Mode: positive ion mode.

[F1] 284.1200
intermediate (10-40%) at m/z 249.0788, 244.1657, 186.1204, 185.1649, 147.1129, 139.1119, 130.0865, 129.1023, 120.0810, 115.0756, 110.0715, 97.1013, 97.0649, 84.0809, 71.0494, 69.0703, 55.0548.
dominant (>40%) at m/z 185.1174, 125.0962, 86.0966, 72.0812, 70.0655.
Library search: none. No formula scored well. Low-mass fragments fit 147.1129 C6H15N2O2+, 130.0865 C6H12NO2+, 120.0810 C8H10N+, 86.0966 C5H12N+, 84.0809 C5H10N+, 72.0812 C4H10N+, 71.0494 C4H7O+, 70.0655 C4H8N+, 69.0703 C5H9+, 55.0548 C4H7+. Retention 2.0 min.

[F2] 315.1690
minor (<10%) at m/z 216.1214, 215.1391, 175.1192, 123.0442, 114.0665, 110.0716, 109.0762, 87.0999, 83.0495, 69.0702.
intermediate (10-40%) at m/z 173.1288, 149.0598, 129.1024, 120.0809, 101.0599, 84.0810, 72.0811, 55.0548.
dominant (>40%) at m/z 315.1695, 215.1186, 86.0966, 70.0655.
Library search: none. Candidate ion formulas, none certain: C18H23N2O3+ 0.12. Low-mass fragments fit 120.0809 C8H10N+, 109.0762 C6H9N2+, 86.0966 C5H12N+, 84.0810 C5H10N+, 83.0495 C5H7O+, 72.0811 C4H10N+, 70.0655 C4H8N+, 69.0702 C5H9+, 55.0548 C4H7+. Retention 2.0 min.

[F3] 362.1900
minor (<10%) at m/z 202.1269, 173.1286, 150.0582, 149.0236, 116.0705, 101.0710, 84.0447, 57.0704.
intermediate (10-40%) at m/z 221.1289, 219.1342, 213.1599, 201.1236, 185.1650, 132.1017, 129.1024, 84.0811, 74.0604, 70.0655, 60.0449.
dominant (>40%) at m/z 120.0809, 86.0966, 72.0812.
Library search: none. Candidate ion formulas, none certain: C19H28N3O2S+ 0.16. Low-mass fragments fit 120.0809 C8H10N+, 116.0705 C5H10NO2+, 101.0710 C4H9N2O+, 86.0966 C5H12N+, 84.0811 C5H10N+, 84.0447 C4H6NO+, 74.0604 C3H8NO+, 72.0812 C4H10N+, 70.0655 C4H8N+, 60.0449 C2H6NO+, 57.0704 C4H9+. Retention 2.0 min.

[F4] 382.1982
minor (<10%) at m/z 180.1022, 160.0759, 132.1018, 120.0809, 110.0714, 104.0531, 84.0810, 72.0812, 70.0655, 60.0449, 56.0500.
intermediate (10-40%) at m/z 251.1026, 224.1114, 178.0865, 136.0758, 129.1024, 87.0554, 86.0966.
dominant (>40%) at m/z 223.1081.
Tentatively Ser-Tyr-Ile, CCC(C)C(NC(=O)C(Cc1ccc(O)cc1)NC(=O)C(N)CO)C(=O)O or a related isomer (C18H27N3O6, [M+H]+). Retention 2.0 min.
Assigned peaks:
251.1026 = C12H15N2O4+ (loss of C6H13NO2)
223.1081 = C11H15N2O3+ (loss of C7H13NO3)
180.1022 = C10H14NO2+
178.0865 = C10H12NO2+
136.0758 = C8H10NO+
132.1018 = C6H14NO2+
129.1024 = C6H13N2O+
120.0809 = C8H10N+
87.0554 = C3H7N2O+
86.0966 = C5H12N+
84.0810 = C5H10N+
72.0812 = C4H10N+
70.0655 = C4H8N+
60.0449 = C2H6NO+
56.0500 = C3H6N+
Chance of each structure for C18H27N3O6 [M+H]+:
Ser-Tyr-Ile, CCC(C)C(NC(=O)C(Cc1ccc(O)cc1)NC(=O)C(N)CO)C(=O)O: 0.17
Ser-Tyr-Leu, CC(C)CC(NC(=O)C(Cc1ccc(O)cc1)NC(=O)C(N)CO)C(=O)O: 0.13
none of these: 0.70

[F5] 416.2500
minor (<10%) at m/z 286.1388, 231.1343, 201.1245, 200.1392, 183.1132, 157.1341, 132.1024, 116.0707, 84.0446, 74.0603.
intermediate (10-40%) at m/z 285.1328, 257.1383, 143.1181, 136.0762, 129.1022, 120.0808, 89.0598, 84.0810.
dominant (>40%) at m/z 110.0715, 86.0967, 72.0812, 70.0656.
Tentative composition C18H34N5O6+. A better scan would help confirm this. Retention 2.0 min.
Assigned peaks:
286.1388 = C12H20N3O5+ (loss of C6H14N2O)
285.1328 = C14H21O6+ (loss of C4H13N5)
257.1383 = C13H21O5+ (loss of C5H13N5O)
231.1343 = C10H19N2O4+ (loss of C8H15N3O2)
201.1245 = C9H17N2O3+
200.1392 = C9H18N3O2+
183.1132 = C9H15N2O2+
157.1341 = C8H17N2O+
143.1181 = C7H15N2O+
136.0762 = C8H10NO+
132.1024 = C6H14NO2+
129.1022 = C6H13N2O+
120.0808 = C8H10N+
116.0707 = C5H10NO2+
110.0715 = C5H8N3+
89.0598 = C4H9O2+
86.0967 = C5H12N+
84.0810 = C5H10N+
84.0446 = C4H6NO+
74.0603 = C3H8NO+
72.0812 = C4H10N+
70.0656 = C4H8N+

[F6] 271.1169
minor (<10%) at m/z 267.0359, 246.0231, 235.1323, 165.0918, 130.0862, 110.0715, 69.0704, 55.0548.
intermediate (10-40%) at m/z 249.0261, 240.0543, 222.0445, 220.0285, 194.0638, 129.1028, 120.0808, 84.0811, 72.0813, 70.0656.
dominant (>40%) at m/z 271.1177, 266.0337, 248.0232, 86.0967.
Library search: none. No formula scored well. Low-mass fragments fit 129.1028 C6H13N2O+, 120.0808 C8H10N+, 86.0967 C5H12N+, 84.0811 C5H10N+, 72.0813 C4H10N+, 70.0656 C4H8N+, 69.0704 C5H9+. Retention 2.0 min.

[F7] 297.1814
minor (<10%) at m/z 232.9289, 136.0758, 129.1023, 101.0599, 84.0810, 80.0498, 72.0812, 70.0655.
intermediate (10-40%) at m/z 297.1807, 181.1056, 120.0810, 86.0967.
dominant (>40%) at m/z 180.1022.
Tentative composition C15H25N2O4+. A better scan would help confirm this. Retention 2.0 min.
Assigned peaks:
297.1807 = C15H25N2O4+ precursor
180.1022 = C10H14NO2+ (loss of C5H11NO2)
136.0758 = C8H10NO+ (loss of C7H15NO3)
129.1023 = C6H13N2O+ (loss of C9H12O3)
120.0810 = C8H10N+ (loss of C7H15NO4)
101.0599 = C5H9O2+ (loss of C10H16N2O2)
86.0967 = C5H12N+
84.0810 = C5H10N+
80.0498 = C5H6N+
72.0812 = C4H10N+
70.0655 = C4H8N+

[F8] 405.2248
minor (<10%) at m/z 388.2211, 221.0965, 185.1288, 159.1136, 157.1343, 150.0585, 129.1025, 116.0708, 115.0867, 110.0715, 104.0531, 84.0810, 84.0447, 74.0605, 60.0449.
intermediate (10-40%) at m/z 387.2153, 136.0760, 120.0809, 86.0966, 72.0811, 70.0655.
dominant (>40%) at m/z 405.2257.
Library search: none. Candidate ion formulas, none certain: C19H29N6O4+ 0.42; C18H33N2O8+ 0.17. Precursor loses H2O to 387.2153. Low-mass fragments fit 157.1343 C8H17N2O+, 136.0760 C8H10NO+, 129.1025 C6H13N2O+, 120.0809 C8H10N+, 116.0708 C5H10NO2+, 115.0867 C5H11N2O+, 86.0966 C5H12N+, 84.0810 C5H10N+, 84.0447 C4H6NO+, 74.0605 C3H8NO+, 72.0811 C4H10N+, 70.0655 C4H8N+, 60.0449 C2H6NO+. Retention 2.0 min.

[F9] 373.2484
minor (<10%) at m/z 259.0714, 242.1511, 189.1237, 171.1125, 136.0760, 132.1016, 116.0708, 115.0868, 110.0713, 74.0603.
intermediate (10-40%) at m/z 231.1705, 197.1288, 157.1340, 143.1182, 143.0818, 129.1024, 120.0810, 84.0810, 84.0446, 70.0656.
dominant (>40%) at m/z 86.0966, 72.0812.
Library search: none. Candidate ion formulas, none certain: C22H33N2O3+ 0.65. If right, neutral C22H32N2O3, [M+H]+. If C22H33N2O3+: peaks explained: 231.1705 C11H23N2O3+, 197.1288 C10H17N2O2+, 189.1237 C8H17N2O3+, 171.1125 C8H15N2O2+, 157.1340 C8H17N2O+, 143.1182 C7H15N2O+, 143.0818 C6H11N2O2+, 136.0760 C8H10NO+, 132.1016 C6H14NO2+, 129.1024 C6H13N2O+, 120.0810 C8H10N+, 116.0708 C5H10NO2+, 115.0868 C5H11N2O+, 86.0966 C5H12N+, 84.0810 C5H10N+, 84.0446 C4H6NO+, 74.0603 C3H8NO+, 72.0812 C4H10N+, 70.0656 C4H8N+. Retention 2.0 min.

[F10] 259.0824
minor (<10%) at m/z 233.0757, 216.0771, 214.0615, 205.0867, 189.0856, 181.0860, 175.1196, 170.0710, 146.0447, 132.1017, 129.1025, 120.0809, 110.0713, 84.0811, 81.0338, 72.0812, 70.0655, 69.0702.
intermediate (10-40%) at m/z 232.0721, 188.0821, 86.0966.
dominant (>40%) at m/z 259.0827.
C12H11N4O3+; most likely C12H10N4O3 as [M+H]+. No structure assigned. Retention 2.0 min.

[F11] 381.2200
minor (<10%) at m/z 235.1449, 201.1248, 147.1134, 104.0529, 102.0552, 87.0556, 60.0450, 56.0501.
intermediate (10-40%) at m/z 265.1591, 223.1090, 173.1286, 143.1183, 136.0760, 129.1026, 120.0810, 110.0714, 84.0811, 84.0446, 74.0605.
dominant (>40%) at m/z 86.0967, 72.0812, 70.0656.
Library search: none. Candidate ion formulas, none certain: C20H33N2O3S+ 0.29. Low-mass fragments fit 143.1183 C7H15N2O+, 136.0760 C8H10NO+, 129.1026 C6H13N2O+, 120.0810 C8H10N+, 102.0552 C4H8NO2+, 87.0556 C3H7N2O+, 86.0967 C5H12N+, 84.0811 C5H10N+, 84.0446 C4H6NO+, 74.0605 C3H8NO+, 72.0812 C4H10N+, 70.0656 C4H8N+, 60.0450 C2H6NO+, 56.0501 C3H6N+. Retention 2.0 min.

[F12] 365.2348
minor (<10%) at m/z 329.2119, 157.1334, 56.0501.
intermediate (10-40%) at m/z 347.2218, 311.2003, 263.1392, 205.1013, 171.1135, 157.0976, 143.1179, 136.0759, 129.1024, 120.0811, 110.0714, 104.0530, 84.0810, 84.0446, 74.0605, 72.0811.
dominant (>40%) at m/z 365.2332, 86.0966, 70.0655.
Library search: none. Candidate ion formulas, none certain: C20H34N2O2P+ 0.09. Low-mass fragments fit 120.0811 C8H10N+, 86.0966 C5H12N+, 84.0810 C5H10N+, 84.0446 C4H6NO+, 74.0605 C3H8NO+, 72.0811 C4H10N+, 70.0655 C4H8N+, 56.0501 C3H6N+. Retention 2.0 min.

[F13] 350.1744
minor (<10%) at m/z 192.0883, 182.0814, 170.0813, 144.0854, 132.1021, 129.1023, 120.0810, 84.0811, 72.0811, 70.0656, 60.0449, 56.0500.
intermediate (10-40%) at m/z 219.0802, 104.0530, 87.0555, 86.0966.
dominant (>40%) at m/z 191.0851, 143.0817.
C14H28N3O5S+; most likely C14H27N3O5S as [M+H]+. No structure assigned. Class: Carboxylic acids and derivatives. Retention 2.0 min.
Assigned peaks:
219.0802 = C8H15N2O3S+ (loss of C6H13NO2)
191.0851 = C7H15N2O2S+ (loss of C7H13NO3)
182.0814 = C9H12NO3+ (loss of C5H16N2O2S)
170.0813 = C8H12NO3+ (loss of C6H16N2O2S)
143.0817 = C6H11N2O2+
132.1021 = C6H14NO2+
120.0810 = C8H10N+
104.0530 = C4H10NS+
87.0555 = C3H7N2O+
86.0966 = C5H12N+
70.0656 = C4H8N+
60.0449 = C2H6NO+
56.0500 = C3H6N+
Chance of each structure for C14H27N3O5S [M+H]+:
Ser-Met-Leu, CSCCC(NC(=O)C(N)CO)C(=O)NC(CC(C)C)C(=O)O: 0.20
Ser-Met-Ile, CCC(C)C(NC(=O)C(CCSC)NC(=O)C(N)CO)C(=O)O: 0.10
none of these: 0.70

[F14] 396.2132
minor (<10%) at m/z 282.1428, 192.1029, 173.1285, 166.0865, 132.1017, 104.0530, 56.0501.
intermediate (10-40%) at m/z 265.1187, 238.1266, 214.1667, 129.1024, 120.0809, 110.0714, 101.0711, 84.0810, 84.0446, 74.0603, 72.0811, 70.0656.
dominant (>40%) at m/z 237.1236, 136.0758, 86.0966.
Tentatively Thr-Tyr-Ile, CCC(C)C(NC(=O)C(Cc1ccc(O)cc1)NC(=O)C(N)C(C)O)C(=O)O or a related isomer (C19H29N3O6, [M+H]+). Retention 2.0 min.
Assigned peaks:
265.1187 = C13H17N2O4+ (loss of C6H13NO2)
237.1236 = C12H17N2O3+ (loss of C7H13NO3)
192.1029 = C11H14NO2+
173.1285 = C8H17N2O2+
166.0865 = C9H12NO2+
136.0758 = C8H10NO+
132.1017 = C6H14NO2+
129.1024 = C6H13N2O+
120.0809 = C8H10N+
110.0714 = C5H8N3+
101.0711 = C4H9N2O+
86.0966 = C5H12N+
84.0810 = C5H10N+
84.0446 = C4H6NO+
74.0603 = C3H8NO+
72.0811 = C4H10N+
70.0656 = C4H8N+
56.0501 = C3H6N+

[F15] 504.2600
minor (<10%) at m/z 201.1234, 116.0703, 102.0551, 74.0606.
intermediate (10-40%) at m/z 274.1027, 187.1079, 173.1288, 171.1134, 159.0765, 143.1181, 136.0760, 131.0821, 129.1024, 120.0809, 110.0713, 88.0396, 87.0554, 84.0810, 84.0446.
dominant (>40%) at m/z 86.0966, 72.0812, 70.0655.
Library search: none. No formula scored well. Low-mass fragments fit 159.0765 C6H11N2O3+, 136.0760 C8H10NO+, 120.0809 C8H10N+, 116.0703 C5H10NO2+, 110.0713 C5H8N3+, 102.0551 C4H8NO2+, 88.0396 C3H6NO2+, 87.0554 C3H7N2O+, 86.0966 C5H12N+, 84.0810 C5H10N+, 84.0446 C4H6NO+, 74.0606 C3H8NO+, 72.0812 C4H10N+, 70.0655 C4H8N+. Retention 2.0 min.

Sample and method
Organism: Rattus norvegicus
MS platform: Q Exactive
Material: feces
Data set: ONR RatStudy
MassIVE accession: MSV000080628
